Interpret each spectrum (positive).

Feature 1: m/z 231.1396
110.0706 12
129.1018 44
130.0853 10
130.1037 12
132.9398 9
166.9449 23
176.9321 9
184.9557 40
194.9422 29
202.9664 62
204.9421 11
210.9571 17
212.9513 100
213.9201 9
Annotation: By mass alone: 110.0706 C5H8N3+. RT 49 s.

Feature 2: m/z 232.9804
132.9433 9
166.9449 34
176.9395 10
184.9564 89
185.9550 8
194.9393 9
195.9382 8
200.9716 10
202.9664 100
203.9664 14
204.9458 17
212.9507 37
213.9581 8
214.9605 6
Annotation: Likely inorganic or metal-containing ion. Confidence 0.80. RT 43 s.

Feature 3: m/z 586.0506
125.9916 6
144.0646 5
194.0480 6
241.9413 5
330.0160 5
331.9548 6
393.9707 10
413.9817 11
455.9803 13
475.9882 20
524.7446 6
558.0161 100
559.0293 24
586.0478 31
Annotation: Precursor loses C2H4 to 558.0161. By mass alone: 144.0646 C6H10NO3+. RT 31 s.

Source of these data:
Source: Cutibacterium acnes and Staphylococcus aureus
Instrument: maXis
Treatment: coculture
Extract: methanol-water (4:1)
Medium: BHI broth, anaerobic
Strain: KPA171202 and JE2
Material: culture supernatant
Time: day 6
Title: C.acnes and S.aureus BHI coculture
